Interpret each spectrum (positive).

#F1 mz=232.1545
81.0702 (32, C6H9+ loss of C5H13NO4), 83.0497 (16, C5H7O+ loss of C6H15NO3), 93.0703 (32, C7H9+ loss of C4H13NO4), 95.0493 (34, C6H7O+ loss of C5H15NO3), 95.0856 (25, C7H11+ loss of C4H11NO4), 97.0650 (20, C6H9O+ loss of C5H13NO3), 97.1013 (17, C7H13+ loss of C4H9NO4), 99.0443 (33, C5H7O2+ loss of C6H15NO2), 101.0599 (16, C5H9O2+ loss of C6H13NO2), 105.0699 (19, C8H9+ loss of C3H13NO4), 107.0855 (50, C8H11+ loss of C3H11NO4), 109.0650 (22, C7H9O+ loss of C4H13NO3), 109.1015 (16, C8H13+ loss of C3H9NO4), 119.0858 (27, C9H11+ loss of C2H11NO4), 123.0804 (37, C8H11O+ loss of C3H11NO3), 125.0960 (28, C8H13O+ loss of C3H9NO3), 133.1013 (16, C10H13+ loss of CH9NO4), 135.0804 (24, C9H11O+ loss of C2H11NO3), 137.0960 (34, C9H13O+ loss of C2H9NO3), 149.0962 (33, C10H13O+ loss of CH9NO3), 151.0757 (99, C9H11O2+ loss of C2H11NO2), 151.1121 (19, C10H15O+ loss of CH7NO3), 153.0911 (27, C9H13O2+ loss of C2H9NO2), 158.0968 (36), 167.1074 (28, C10H15O2+ loss of CH7NO2), 168.1386 (15, C10H18NO+ loss of CH2O2 + H2O), 169.0857 (18, C9H13O3+ loss of C2H9NO), 173.0965 (16), 179.0707 (100), 179.1067 (56, C11H15O2+ loss of 2 H2O + NH3), 197.0807 (33), 197.1168 (37, C11H17O3+ loss of H2O + NH3), 213.1116 (16), 214.0866 (15), 215.0910 (47), 232.1555 (14, precursor)
Ion C11H22NO4+, likely [M+NH4]+ of C11H18O4; structure open. It comes off at 107 s.

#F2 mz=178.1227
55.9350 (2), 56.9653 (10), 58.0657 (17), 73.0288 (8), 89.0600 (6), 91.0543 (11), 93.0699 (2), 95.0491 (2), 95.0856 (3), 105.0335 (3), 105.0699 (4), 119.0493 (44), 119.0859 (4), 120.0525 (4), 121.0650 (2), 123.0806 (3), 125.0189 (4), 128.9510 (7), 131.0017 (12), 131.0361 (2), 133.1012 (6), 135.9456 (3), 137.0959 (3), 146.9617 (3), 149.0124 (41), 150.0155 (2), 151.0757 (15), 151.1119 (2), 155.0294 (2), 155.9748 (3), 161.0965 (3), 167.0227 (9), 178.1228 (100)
Ion formula C11H16NO+; adduct and structure open. This scan alone may not settle the call. It comes off at 108 s.

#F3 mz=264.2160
71.0496 (20, C4H7O+ loss of C9H23NO3), 81.0702 (17, C6H9+ loss of C7H21NO4), 87.0441 (11, C4H7O2+ loss of C9H23NO2), 89.0598 (100, C4H9O2+ loss of C9H21NO2), 93.0702 (21, C7H9+ loss of C6H21NO4), 95.0493 (19, C6H7O+ loss of C7H23NO3), 97.0651 (10, C6H9O+ loss of C7H21NO3), 99.0441 (28, C5H7O2+ loss of C8H23NO2), 107.0858 (11, C8H11+ loss of C5H19NO4), 109.0650 (9, C7H9O+ loss of C6H21NO3), 116.0708 (35), 119.0858 (9, C9H11+ loss of C4H19NO4), 120.0808 (37), 121.0648 (11, C8H9O+ loss of C5H21NO3), 123.0806 (21, C8H11O+ loss of C5H19NO3), 125.0599 (20, C7H9O2+ loss of C6H21NO2), 133.0861 (21, C6H13O3+ loss of C7H17NO), 145.0650 (28), 147.0805 (10), 159.0801 (10), 165.0914 (11), 173.0602 (67), 183.1380 (29, C11H19O2+ loss of C2H11NO2), 187.0754 (9), 193.1230 (30), 201.1487 (22, C11H21O3+ loss of C2H9NO), 203.0705 (18), 205.0866 (93), 207.1007 (10), 210.1214 (11), 211.1337 (15), 217.0863 (24), 219.1028 (10), 235.0948 (9), 247.0977 (17), 247.1335 (11)
Best ion formula, uncertain: C13H30NO4+. This scan alone may not settle the call. It comes off at 108 s.

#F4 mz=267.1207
55.0549 (5, C4H7+), 69.0340 (5, C4H5O+ loss of C8H15NaO4), 73.0287 (7, C3H5O2+ loss of C9H15NaO3), 81.0702 (7, C6H9+ loss of C6H11NaO5), 89.0598 (14, C4H9O2+ loss of C8H11NaO3), 93.0700 (6, C7H9+ loss of C5H11NaO5), 95.0492 (8, C6H7O+ loss of C6H13NaO4), 95.0858 (5, C7H11+ loss of C5H9NaO5), 99.0441 (18, C5H7O2+ loss of C7H13NaO3), 101.0600 (11, C5H9O2+ loss of C7H11NaO3), 105.0701 (5, C8H9+ loss of C4H11NaO5), 107.0857 (9, C8H11+ loss of C4H9NaO5), 109.0650 (9, C7H9O+ loss of C5H11NaO4), 111.0806 (6, C7H11O+ loss of C5H9NaO4), 121.1014 (9, C9H13+ loss of C3H7NaO5), 123.0805 (10, C8H11O+ loss of C4H9NaO4), 125.0598 (7, C7H9O2+ loss of C5H11NaO3), 131.0857 (6, C10H11+ loss of C2H9NaO5), 133.0861 (9, C6H13O3+ loss of C6H7NaO2), 135.0804 (6, C9H11O+ loss of C3H9NaO4), 139.0755 (6, C8H11O2+ loss of C4H9NaO3), 141.0909 (8, C8H13O2+ loss of C4H7NaO3), 149.0963 (19, C10H13O+ loss of C2H7NaO4), 163.1120 (6, C11H15O+ loss of CH5NaO4), 167.1068 (13, C10H15O2+ loss of C2H5NaO3), 171.1168 (7), 178.0623 (5), 189.1276 (9), 191.1066 (16, C12H15O2+ loss of H5NaO3), 207.1374 (11), 209.1171 (45, C12H17O3+ loss of H3NaO2), 210.1210 (8), 231.1377 (11), 249.1114 (7, C12H18NaO4+ loss of H2O), 249.1484 (31), 267.1205 (100, precursor)
Ion C12H20NaO5+, likely [M+Na]+ of C12H20O5; structure open. It comes off at 108 s.

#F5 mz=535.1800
67.0542 (4, C5H7+), 69.0340 (23, C4H5O+), 73.0286 (16, C3H5O2+), 83.0496 (4, C5H7O+), 87.0443 (41, C4H7O2+), 89.0599 (98, C4H9O2+), 113.0598 (100, C6H9O2+), 133.0863 (54, C6H13O3+), 139.0752 (5, C8H11O2+), 157.0861 (9, C8H13O3+), 177.1122 (6, C8H17O4+), 199.0979 (4, C10H15O4+), 201.1110 (5), 219.1224 (5, C10H19O5+), 249.1120 (4, C14H17O4+), 325.1845 (4), 458.8421 (4), 535.1812 (7, precursor)
Ion C24H32NaO12+, likely [M+Na]+ of C24H32O12; structure open. This scan alone may not settle the call. It comes off at 108 s.
Candidates for C24H32O12 [M+Na]+, with the chance of each: COc1cc(C(OC2OC(CO)C(O)C(O)C2O)C(CO)c2cc(OC)c(O)c(OC)c2)ccc1O (in silico), p=11% | other, p=89%

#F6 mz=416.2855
89.0599 (100, C4H9O2+), 90.0632 (4), 133.0860 (78, C6H13O3+), 134.0895 (5), 177.1124 (27, C8H17O4+), 221.1386 (4, C10H21O5+ loss of C8H21NO4), 371.2281 (39, C16H35O9+ loss of C2H7N), 372.2317 (8), 416.2855 (8, precursor)
Ion C18H42NO9+, likely [M+NH4]+ of C18H38O9; structure open. Class: Organooxygen compounds. It comes off at 109 s.
Candidates for C18H38O9 [M+NH4]+, with the chance of each: 3,6,9,12,15,18,21,24-octaoxahexacosan-1-ol, CCOCCOCCOCCOCCOCCOCCOCCOCCO, p=41% | other, p=59%

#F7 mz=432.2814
87.0442 (6, C4H7O2+), 89.0598 (100, C4H9O2+ from *CCOCCO), 90.0632 (5), 115.0754 (16, C6H11O2+), 133.0860 (66, C6H13O3+ from *CCOCCOCCO), 177.1123 (20, C8H17O4+ from *CCOCCOCCOCCO), 283.1748 (4, C12H27O7+ from *OCCOCCOCCOCCOCCOCCO), 371.2280 (21, C16H35O9+ from *OCCOCCOCCOCCOCCOCCOCCOCCO), 372.2315 (4)
[M+NH4]+ of C18H38O10, probably Nonaethylene glycol, OCCOCCOCCOCCOCCOCCOCCOCCOCCO. It comes off at 110 s.
Candidates for C18H38O10 [M+NH4]+, with the chance of each: Nonaethylene glycol, OCCOCCOCCOCCOCCOCCOCCOCCOCCO, p=86% | other, p=14%

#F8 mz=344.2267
81.0337 (5, C5H5O+), 87.0443 (5, C4H7O2+), 89.0599 (100, C4H9O2+ from *CCOCCO), 90.0631 (5), 105.0336 (7, C7H5O+), 114.0664 (21), 133.0860 (67, C6H13O3+ from *CCOCCOCCO), 134.0895 (4), 139.1119 (5, C9H15O+), 163.0759 (11, C10H11O2+ loss of C4H23NO6), 177.1124 (15, C8H17O4+ from *CCOCCOCCOCCO), 181.0497 (52), 182.0529 (7), 206.1649 (6), 234.1604 (5), 252.1709 (58), 253.1745 (9), 327.2014 (33, C14H31O8+ loss of NH3), 328.2065 (5)
[M+NH4]+ of C14H30O8, probably heptaethylene glycol, OCCOCCOCCOCCOCCOCCOCCO. Class: Organooxygen compounds. This scan alone may not settle the call. It comes off at 112 s.
Candidates for C14H30O8 [M+NH4]+, with the chance of each: heptaethylene glycol, OCCOCCOCCOCCOCCOCCOCCO, p=82% | other, p=18%

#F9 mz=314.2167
59.0497 (20, C3H7O+), 89.0599 (23, C4H9O2+), 103.0755 (27, C5H11O2+ from *CCOCCOC), 105.0337 (13, C7H5O+), 133.0860 (13, C6H13O3+ loss of C7H19NO4), 147.1016 (9, C7H15O3+ from *CCOCCOCCOC), 149.0600 (100, C9H9O2+ loss of C4H23NO5), 151.0392 (6), 177.1124 (4), 297.1908 (14, C13H29O7+ loss of NH3)
[M+NH4]+ of C13H28O7, probably hexaethylene glycol monomethyl ether, COCCOCCOCCOCCOCCOCCO. It comes off at 112 s.
Candidates for C13H28O7 [M+NH4]+, with the chance of each: hexaethylene glycol monomethyl ether, COCCOCCOCCOCCOCCOCCO, p=72% | other, p=28%

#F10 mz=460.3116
87.0442 (5, C4H7O2+), 89.0599 (100, C4H9O2+), 133.0860 (74, C6H13O3+), 134.0894 (5), 177.1124 (24, C8H17O4+), 221.1387 (5, C10H21O5+), 415.2543 (22, C18H39O10+ loss of C2H7N), 416.2575 (5), 460.3119 (7, precursor)
Tentatively PEG-10EO, CCOCCOCCOCCOCCOCCOCCOCCOCCOCCO (C20H42O10, [M+NH4]+). Class: Organooxygen compounds. It comes off at 113 s.
Candidates for C20H42O10 [M+NH4]+, with the chance of each: PEG-10EO, CCOCCOCCOCCOCCOCCOCCOCCOCCOCCO, p=55% | other, p=45%

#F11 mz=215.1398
56.0500 (12, C3H6N+ loss of C7H13NO3), 67.0546 (6, C5H7+ loss of C5H12N2O3), 69.0703 (6, C5H9+ loss of C5H10N2O3), 95.0856 (5, C7H11+ loss of C3H8N2O3), 109.1013 (20, C8H13+ loss of C2H6N2O3), 119.0856 (4, C9H11+ loss of CH8N2O3), 137.0962 (20, C9H13O+ loss of CH6N2O2), 154.1227 (100, C9H16NO+ loss of CH3NO2), 155.1262 (11), 172.1333 (41, C9H18NO2+ loss of HNCO), 173.1366 (5)
[M+H]+ of C10H18N2O3, probably Dethiobiotin, CC1NC(=O)NC1CCCCCC(=O)O. It comes off at 117 s.
Candidates for C10H18N2O3 [M+H]+, with the chance of each: Dethiobiotin, CC1NC(=O)NC1CCCCCC(=O)O, p=78% | other, p=22%

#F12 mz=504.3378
87.0443 (6, C4H7O2+), 89.0599 (100, C4H9O2+), 133.0860 (71, C6H13O3+), 177.1123 (23, C8H17O4+), 221.1386 (4, C10H21O5+), 459.2805 (13, C20H43O11+ loss of C2H7N), 504.3386 (5, precursor)
Tentatively CCOCCOCCOCCOCCOCCOCCOCCOCCOCCOCCO (C22H46O11, [M+NH4]+). Class: Organooxygen compounds. It comes off at 118 s.
Candidates for C22H46O11 [M+NH4]+, with the chance of each: CCOCCOCCOCCOCCOCCOCCOCCOCCOCCOCCO, p=64% | OCCOCCOCCOCCOCCCCOCCOCCOCCOCCOCCO, p=3% | other, p=33%

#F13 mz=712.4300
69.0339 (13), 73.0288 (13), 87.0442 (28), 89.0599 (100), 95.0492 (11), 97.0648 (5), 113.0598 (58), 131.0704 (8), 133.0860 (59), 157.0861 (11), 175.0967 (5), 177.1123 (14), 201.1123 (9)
Low-mass fragments fit 89.0599 C4H9O2+, 87.0442 C4H7O2+, 73.0288 C3H5O2+, 69.0339 C4H5O+. Ranked ion formulas (unconfirmed): C37H62NO12+ (97% of fragment height). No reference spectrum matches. It comes off at 122 s.

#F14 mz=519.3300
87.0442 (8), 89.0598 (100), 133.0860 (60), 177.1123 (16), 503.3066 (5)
Low-mass fragments fit 89.0598 C4H9O2+, 87.0442 C4H7O2+. Ranked ion formulas (unconfirmed): C30H47O7+ (93% of fragment height); C28H48NaO7+ (93% of fragment height). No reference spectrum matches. It comes off at 122 s.

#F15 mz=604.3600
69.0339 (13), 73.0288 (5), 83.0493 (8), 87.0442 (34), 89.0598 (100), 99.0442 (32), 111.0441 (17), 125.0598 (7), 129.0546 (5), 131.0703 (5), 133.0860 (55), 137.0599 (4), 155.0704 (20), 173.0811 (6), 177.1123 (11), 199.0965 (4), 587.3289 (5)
Low-mass fragments fit 89.0598 C4H9O2+, 87.0442 C4H7O2+, 69.0339 C4H5O+. Ranked ion formulas (unconfirmed): C30H55NO9P+ (94% of fragment height). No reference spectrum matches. It comes off at 124 s.

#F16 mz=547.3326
87.0442 (10, C4H7O2+), 89.0599 (100, C4H9O2+ from *CCOCCO), 90.0631 (4), 133.0860 (50, C6H13O3+ from *CCOCCOCCO), 177.1123 (11, C8H17O4+ from *CCOCCOCCOCCO)
[M+H]+ of C24H50O13, probably dodecaethylene glycol, OCCOCCOCCOCCOCCOCCOCCOCCOCCOCCOCCOCCO. Class: Organooxygen compounds. It comes off at 124 s.
Candidates for C24H50O13 [M+H]+, with the chance of each: dodecaethylene glycol, OCCOCCOCCOCCOCCOCCOCCOCCOCCOCCOCCOCCO, p=84% | other, p=16%

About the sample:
Species: Homo sapiens
MS platform: Q Exactive
Time: day 4
Extract: ethanol-water (9:1)
Material: feces
Method: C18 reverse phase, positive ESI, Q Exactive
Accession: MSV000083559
